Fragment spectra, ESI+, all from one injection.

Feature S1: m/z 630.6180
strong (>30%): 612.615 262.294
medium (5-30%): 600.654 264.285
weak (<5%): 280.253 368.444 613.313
Tentative composition C42H80NO2+. This scan alone may not settle the call. Retention time: 24.6 min.

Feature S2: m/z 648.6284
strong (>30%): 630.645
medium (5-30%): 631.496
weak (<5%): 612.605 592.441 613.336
The ion is C42H82NO3+. This scan alone may not settle the call. Some main peaks are unassigned, so the spectrum may be mixed. Retention time: 24.6 min.

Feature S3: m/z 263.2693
strong (>30%): 132.138 [C7H18NO+ loss of C7H17NO]
weak (<5%): 104.992
Tentative composition C14H35N2O2+. Retention time: 24.6 min.

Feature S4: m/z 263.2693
strong (>30%): 132.139 [C7H18NO+ loss of C7H17NO]
medium (5-30%): 245.180
weak (<5%): 146.168
Tentative composition C14H35N2O2+. This scan alone may not settle the call. Retention time: 24.7 min.

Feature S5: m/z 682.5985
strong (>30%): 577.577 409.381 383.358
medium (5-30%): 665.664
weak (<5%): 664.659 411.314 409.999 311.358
Tentative composition C41H80NO6+. This scan alone may not settle the call. Retention time: 24.8 min.

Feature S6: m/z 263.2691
strong (>30%): 132.138 [C7H18NO+ loss of C7H17NO]
weak (<5%): 104.992
Tentative composition C14H35N2O2+. Retention time: 24.8 min.

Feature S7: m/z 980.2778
strong (>30%): 429.073 503.056 280.975 [C5H6NaO12+] 355.056 [C20H12NaO5+]
medium (5-30%): 961.932 963.279 [C45H50NNaO21+•] 340.964 962.626 298.990 920.607
Likely formula C45H51NO22 ([M+Na]+, ion C45H51NNaO22+). This scan alone may not settle the call. Retention time: 24.9 min.

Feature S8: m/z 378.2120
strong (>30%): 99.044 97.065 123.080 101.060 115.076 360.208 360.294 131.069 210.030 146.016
Tentative composition C17H32NO8+. This scan alone may not settle the call. Retention time: 24.9 min.

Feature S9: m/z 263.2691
strong (>30%): 132.138 [C7H18NO+ loss of C7H17NO]
Tentative composition C14H35N2O2+. Retention time: 25.0 min.

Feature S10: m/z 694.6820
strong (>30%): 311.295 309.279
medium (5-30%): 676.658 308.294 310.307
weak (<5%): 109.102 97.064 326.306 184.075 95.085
Formula candidates: C43H88N3O3+ (57% of fragment height). Retention time: 25.0 min.

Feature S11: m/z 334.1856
strong (>30%): 215.128 [C11H19O4+ loss of C4H9NO3] 101.059 [C5H9O2+] 169.087 [C9H13O3+ loss of C6H15NO4] 99.044 [C5H7O2+] 316.186 97.065 [C6H9O+]
medium (5-30%): 113.059 [C6H9O2+] 131.071 [C6H11O3+] 115.075 [C6H11O2+] 316.226
Tentative composition C15H28NO7+. This spectrum alone may not be enough to confirm it. Retention time: 25.0 min.

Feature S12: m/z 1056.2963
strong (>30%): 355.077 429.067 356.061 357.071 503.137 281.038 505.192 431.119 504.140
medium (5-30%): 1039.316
Reads as siloxane background ion. This scan alone may not settle the call. Retention time: 25.1 min.

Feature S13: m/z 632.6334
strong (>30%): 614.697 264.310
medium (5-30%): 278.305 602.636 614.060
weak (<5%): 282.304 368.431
Tentative composition C42H82NO2+. This scan alone may not settle the call. Some main peaks are unassigned, so the spectrum may be mixed. Retention time: 25.2 min.

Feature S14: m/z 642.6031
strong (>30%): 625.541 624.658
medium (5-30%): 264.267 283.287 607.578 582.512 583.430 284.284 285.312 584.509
Tentative composition C39H80NO5+. Retention time: 25.2 min.

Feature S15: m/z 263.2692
strong (>30%): 132.138 [C7H18NO+ loss of C7H17NO]
Tentative composition C14H35N2O2+. Retention time: 25.3 min.

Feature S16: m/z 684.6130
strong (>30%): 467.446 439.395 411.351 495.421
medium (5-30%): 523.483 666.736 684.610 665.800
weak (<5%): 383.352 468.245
Likely formula C41H78O6 ([M+NH4]+, ion C41H82NO6+). Retention time: 25.3 min.

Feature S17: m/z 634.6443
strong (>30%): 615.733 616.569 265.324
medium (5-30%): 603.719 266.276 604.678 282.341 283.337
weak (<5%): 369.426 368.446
Reads as inorganic or metal-containing ion. This scan alone may not settle the call. Retention time: 25.3 min.

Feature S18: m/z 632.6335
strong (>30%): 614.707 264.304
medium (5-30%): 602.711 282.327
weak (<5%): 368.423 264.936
Reads as inorganic or metal-containing ion. Retention time: 25.4 min.

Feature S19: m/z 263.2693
strong (>30%): 132.138 [C7H18NO+ loss of C7H17NO]
Tentative composition C14H35N2O2+. Retention time: 25.4 min.

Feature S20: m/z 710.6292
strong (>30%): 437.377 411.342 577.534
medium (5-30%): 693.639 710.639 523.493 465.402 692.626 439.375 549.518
Tentative composition C43H84NO6+. Some main peaks are unassigned, so the spectrum may be mixed. Retention time: 25.5 min.

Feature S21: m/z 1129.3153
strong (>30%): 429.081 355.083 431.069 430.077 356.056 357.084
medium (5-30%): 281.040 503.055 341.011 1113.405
Reads as siloxane background ion. This scan alone may not settle the call. Retention time: 25.5 min.

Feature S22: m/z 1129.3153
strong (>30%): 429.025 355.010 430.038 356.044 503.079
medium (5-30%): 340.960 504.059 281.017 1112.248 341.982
Reads as siloxane background ion. This scan alone may not settle the call. Retention time: 25.5 min.

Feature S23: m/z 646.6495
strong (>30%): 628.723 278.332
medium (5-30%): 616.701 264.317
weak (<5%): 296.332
The ion is C43H84NO2+. This scan alone may not settle the call. Some main peaks are unassigned, so the spectrum may be mixed. Retention time: 25.6 min.

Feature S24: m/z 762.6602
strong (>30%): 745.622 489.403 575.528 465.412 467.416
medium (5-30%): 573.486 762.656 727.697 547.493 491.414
Tentative composition C47H88NO6+. This scan alone may not settle the call. Retention time: 25.6 min.

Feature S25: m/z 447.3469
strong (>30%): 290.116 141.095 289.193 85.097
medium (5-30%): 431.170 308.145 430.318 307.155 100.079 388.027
Tentative composition C28H47O4+. This scan alone may not settle the call. Some main peaks are unassigned, so the spectrum may be mixed. Retention time: 25.7 min.

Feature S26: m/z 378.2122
strong (>30%): 99.044 [C5H7O2+] 115.075 [C6H11O2+] 97.064 [C6H9O+] 123.080 [C8H11O+] 113.059 [C6H9O2+] 101.060 [C5H9O2+] 241.242 309.668 112.115 162.833
Tentative composition C17H32NO8+. Retention time: 25.7 min.

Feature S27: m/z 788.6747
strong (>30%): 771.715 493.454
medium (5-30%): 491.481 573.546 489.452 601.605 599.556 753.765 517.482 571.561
Tentative composition C49H90NO6+. Some main peaks are unassigned, so the spectrum may be mixed. Retention time: 25.7 min.

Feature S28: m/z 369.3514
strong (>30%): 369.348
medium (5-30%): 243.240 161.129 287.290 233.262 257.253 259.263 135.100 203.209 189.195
No annotation. Retention time: 25.8 min.

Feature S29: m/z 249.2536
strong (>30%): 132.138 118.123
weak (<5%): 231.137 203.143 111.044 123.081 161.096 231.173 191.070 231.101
Small ions: 132.138 C7H18NO+, 118.123 C6H16NO+. Retention time: 25.8 min.

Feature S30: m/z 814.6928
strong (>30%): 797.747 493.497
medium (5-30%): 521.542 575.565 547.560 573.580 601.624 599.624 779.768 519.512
Tentative composition C51H92NO6+. This scan alone may not settle the call. Retention time: 26.0 min.

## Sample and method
Acquired on: LTQ Velos ETD
Run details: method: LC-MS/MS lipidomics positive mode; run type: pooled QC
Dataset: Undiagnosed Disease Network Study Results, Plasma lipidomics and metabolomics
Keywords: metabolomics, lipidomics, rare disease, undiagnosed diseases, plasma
